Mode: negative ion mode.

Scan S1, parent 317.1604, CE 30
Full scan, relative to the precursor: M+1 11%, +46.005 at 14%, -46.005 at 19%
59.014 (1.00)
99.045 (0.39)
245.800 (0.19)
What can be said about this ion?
Ion formula probably C15H25O7-. RT = 20.4 min.
Peaks:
59.014 C2H3O2-
99.045 C5H7O2-

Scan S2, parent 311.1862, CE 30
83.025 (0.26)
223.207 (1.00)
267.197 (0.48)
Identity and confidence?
Ion formula probably C17H27O5-. The spectrum may be mixed. RT = 20.4 min.
Peaks:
223.207 C15H27O- loss of C2O4
267.197 C16H27O3- loss of CO2

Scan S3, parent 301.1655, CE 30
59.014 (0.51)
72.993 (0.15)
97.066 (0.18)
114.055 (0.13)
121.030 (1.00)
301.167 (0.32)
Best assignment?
Ion formula probably C15H25O6-. The spectrum may be mixed. RT = 20.4 min.
Peaks:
59.014 C2H3O2-
72.993 C2HO3-
97.066 C6H9O-
121.030 C7H5O2-
301.167 C15H25O6- precursor

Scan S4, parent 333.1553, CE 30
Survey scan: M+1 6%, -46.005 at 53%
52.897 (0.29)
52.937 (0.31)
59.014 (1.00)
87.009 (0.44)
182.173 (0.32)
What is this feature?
Ion formula probably C15H25O8-. RT = 20.4 min.
Peaks:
59.014 C2H3O2-
87.009 C3H3O3-

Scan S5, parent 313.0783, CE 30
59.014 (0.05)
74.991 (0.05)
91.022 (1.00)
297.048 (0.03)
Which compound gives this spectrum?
Ranked ion formulas (unconfirmed): C11H21O6S2-, score 0.83. If right, neutral C11H22O6S2, [M-H]-. If C11H21O6S2-: fragment formulas: 91.022 C3H7OS-, 74.991 C2H3OS-, 59.014 C2H3O2-. RT = 20.4 min

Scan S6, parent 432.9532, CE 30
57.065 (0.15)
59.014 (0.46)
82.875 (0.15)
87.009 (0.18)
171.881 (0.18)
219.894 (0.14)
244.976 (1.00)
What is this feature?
Likely inorganic or metal-containing ion. This scan alone may not settle the call. The spectrum may be mixed. RT = 20.4 min

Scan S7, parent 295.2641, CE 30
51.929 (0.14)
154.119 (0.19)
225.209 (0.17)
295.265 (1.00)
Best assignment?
Ion formula probably C19H35O2-. This scan alone may not settle the call. The spectrum may be mixed. RT = 20.4 min

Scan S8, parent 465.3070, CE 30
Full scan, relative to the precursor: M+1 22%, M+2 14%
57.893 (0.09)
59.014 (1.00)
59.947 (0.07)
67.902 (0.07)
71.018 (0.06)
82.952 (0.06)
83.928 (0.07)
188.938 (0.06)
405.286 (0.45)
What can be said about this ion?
Losses from the precursor: C2H4O2 to 405.286. Ranked ion formulas (unconfirmed): C23H45O9-, score 0.62. If right, neutral C23H46O9, [M-H]-. If C23H45O9-: assigned ions: 405.286 C21H41O7-, 59.014 C2H3O2-. RT = 20.4 min

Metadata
Acquired on: Thermo Orbitrap ID-X Tribrid
Study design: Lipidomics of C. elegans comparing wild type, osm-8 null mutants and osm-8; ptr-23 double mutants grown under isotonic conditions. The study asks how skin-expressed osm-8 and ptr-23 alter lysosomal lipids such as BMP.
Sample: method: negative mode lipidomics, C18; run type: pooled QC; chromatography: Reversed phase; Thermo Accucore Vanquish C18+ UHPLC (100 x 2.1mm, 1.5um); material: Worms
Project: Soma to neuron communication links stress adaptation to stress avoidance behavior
